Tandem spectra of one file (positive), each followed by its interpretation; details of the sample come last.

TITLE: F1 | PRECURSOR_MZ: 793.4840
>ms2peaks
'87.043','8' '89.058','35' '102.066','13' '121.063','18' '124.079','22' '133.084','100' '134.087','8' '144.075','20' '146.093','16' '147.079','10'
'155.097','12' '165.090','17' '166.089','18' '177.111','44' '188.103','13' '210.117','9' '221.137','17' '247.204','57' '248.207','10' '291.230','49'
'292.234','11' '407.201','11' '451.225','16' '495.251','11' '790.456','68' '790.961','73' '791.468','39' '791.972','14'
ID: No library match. No formula scored well. Low-mass fragments fit 144.075 C5H10N3O2+, 89.058 C4H9O2+, 87.043 C4H7O2+. Commonly read as 89.058 (polyethylene glycol unit), though other structures fit. Retention time: 6.9 min.

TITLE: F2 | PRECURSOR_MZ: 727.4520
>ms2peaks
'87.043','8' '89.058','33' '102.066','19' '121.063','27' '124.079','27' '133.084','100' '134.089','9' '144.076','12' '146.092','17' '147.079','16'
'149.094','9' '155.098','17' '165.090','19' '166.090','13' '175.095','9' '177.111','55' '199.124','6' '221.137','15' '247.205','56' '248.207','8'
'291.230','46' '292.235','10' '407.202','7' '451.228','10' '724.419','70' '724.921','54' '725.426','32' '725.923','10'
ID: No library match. No formula scored well. Low-mass fragments fit 89.058 C4H9O2+, 87.043 C4H7O2+. Commonly read as 89.058 (polyethylene glycol unit), though other structures fit. Retention time: 6.9 min.

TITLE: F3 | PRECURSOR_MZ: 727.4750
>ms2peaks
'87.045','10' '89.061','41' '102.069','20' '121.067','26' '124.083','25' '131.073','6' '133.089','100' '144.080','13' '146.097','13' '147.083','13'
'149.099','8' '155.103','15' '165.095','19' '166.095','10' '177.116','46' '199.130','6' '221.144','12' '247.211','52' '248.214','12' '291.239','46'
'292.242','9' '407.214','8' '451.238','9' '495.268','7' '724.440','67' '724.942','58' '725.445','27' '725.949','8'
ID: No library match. No formula scored well. Low-mass fragments fit 89.061 C4H9O2+, 87.045 C4H7O2+. Commonly read as 89.061 (polyethylene glycol unit), though other structures fit. Retention time: 6.9 min.

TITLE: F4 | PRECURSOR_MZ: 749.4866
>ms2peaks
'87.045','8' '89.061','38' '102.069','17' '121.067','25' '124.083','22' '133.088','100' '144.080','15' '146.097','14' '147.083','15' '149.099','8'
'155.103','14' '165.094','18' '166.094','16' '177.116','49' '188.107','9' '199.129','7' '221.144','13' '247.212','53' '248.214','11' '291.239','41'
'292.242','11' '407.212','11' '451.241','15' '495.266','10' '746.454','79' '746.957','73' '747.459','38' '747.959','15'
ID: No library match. No formula scored well. Low-mass fragments fit 89.061 C4H9O2+, 87.045 C4H7O2+. Commonly read as 89.061 (polyethylene glycol unit), though other structures fit. Retention time: 6.9 min.

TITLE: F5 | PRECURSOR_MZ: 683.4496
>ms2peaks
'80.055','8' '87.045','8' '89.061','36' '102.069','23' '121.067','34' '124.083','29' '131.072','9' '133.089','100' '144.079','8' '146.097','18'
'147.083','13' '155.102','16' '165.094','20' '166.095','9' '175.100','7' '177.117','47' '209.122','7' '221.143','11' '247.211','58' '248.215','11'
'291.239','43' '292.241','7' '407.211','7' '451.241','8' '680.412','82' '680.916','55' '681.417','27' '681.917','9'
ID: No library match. No formula scored well. Low-mass fragments fit 89.061 C4H9O2+, 87.045 C4H7O2+. Commonly read as 89.061 (polyethylene glycol unit), though other structures fit. Retention time: 6.9 min.

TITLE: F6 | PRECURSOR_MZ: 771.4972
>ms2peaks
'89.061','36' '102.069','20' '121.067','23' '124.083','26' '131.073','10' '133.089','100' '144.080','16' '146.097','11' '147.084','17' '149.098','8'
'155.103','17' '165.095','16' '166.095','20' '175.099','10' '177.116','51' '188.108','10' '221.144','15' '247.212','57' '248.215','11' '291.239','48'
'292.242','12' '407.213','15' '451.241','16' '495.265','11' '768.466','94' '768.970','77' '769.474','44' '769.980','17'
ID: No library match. No formula scored well. Low-mass fragments fit 89.061 C4H9O2+. Commonly read as 89.061 (polyethylene glycol unit), though other structures fit. Retention time: 6.9 min.

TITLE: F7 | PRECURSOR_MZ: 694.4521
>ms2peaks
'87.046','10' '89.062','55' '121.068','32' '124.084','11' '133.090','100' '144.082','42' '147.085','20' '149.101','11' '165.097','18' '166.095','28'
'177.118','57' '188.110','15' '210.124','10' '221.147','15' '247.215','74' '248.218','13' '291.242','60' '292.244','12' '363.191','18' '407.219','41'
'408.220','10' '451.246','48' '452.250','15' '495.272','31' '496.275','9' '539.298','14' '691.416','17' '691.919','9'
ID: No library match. No formula scored well. Low-mass fragments fit 87.046 C4H7O2+. Retention time: 7.0 min.

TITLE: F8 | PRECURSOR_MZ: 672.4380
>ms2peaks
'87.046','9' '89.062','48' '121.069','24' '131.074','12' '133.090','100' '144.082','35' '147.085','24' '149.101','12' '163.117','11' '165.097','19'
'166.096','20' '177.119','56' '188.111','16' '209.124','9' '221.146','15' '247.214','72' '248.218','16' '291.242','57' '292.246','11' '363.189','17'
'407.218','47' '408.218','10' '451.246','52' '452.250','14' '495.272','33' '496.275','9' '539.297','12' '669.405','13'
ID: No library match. No formula scored well. Low-mass fragments fit 89.062 C4H9O2+, 87.046 C4H7O2+. Commonly read as 89.062 (polyethylene glycol unit), though other structures fit. Retention time: 7.0 min.

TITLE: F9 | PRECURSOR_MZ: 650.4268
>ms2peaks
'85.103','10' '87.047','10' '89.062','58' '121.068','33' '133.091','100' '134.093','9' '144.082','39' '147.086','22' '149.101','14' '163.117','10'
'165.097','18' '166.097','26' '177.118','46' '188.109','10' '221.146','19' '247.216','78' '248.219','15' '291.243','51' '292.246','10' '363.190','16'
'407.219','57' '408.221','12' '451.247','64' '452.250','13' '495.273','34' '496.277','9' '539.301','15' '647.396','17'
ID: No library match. No formula scored well. Low-mass fragments fit 89.062 C4H9O2+, 85.103 C6H13+. Commonly read as 89.062 (polyethylene glycol unit), though other structures fit. Retention time: 7.0 min.

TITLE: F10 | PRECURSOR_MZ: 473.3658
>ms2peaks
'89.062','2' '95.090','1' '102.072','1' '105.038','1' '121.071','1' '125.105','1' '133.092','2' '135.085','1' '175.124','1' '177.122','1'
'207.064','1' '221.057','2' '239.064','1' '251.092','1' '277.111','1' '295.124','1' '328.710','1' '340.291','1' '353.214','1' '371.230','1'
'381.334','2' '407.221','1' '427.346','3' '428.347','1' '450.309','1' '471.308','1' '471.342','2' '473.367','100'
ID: Tentative composition C30H49O4+. This scan alone may not settle the call. Retention time: 7.1 min.

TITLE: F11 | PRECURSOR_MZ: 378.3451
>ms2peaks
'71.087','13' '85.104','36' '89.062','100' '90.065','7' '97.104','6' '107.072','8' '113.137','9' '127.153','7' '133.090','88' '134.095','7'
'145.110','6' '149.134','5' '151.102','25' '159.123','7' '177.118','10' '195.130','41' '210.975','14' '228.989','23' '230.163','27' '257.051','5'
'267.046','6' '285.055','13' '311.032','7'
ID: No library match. No formula scored well. Low-mass fragments fit 149.134 C11H17+, 89.062 C4H9O2+, 71.087 C5H11+. Commonly read as 89.062 (polyethylene glycol unit), though other structures fit. Retention time: 7.5 min.

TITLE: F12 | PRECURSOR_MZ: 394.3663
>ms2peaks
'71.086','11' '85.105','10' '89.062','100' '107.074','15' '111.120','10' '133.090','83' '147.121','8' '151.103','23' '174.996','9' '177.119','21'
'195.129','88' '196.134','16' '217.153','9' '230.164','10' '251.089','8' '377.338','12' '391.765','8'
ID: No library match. No formula scored well. Neutral losses: NH3 to 377.338. Low-mass fragments fit 71.086 C5H11+. Retention time: 7.6 min.

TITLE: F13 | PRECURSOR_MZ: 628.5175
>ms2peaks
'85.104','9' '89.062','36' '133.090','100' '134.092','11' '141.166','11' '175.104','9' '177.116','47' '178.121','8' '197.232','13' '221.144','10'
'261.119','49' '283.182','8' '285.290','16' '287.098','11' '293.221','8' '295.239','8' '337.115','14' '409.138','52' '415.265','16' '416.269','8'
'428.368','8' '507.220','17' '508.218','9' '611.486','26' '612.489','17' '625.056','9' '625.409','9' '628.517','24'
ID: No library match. No formula scored well. Neutral losses: NH3 to 611.486. Low-mass fragments fit 141.166 C10H21+. Retention time: 7.8 min.

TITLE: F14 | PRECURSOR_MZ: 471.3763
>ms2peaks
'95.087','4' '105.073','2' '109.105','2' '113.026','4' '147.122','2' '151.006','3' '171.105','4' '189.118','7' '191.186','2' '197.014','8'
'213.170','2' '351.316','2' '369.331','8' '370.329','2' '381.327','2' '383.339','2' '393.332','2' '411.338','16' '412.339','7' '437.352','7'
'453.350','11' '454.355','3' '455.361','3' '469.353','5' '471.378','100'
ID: Tentative composition C29H52NaO3+. This ion alone may not settle the call. Retention time: 8.0 min.

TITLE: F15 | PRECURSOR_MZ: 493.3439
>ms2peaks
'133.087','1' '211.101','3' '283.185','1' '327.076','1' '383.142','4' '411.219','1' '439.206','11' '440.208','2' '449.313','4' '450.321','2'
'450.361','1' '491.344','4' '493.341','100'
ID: Tentative composition C29H46N2NaO3+. This ion alone may not settle the call. Retention time: 8.0 min.

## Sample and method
Organism or sample type: Homo sapiens
Mass spectrometer: maXis
Preparation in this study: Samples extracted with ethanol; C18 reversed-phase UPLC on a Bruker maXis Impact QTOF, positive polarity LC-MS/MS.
Method: C18 RP-UPLC maXis Impact positive mode
Material: skin swab
Clinical group: healthy late preterm infant
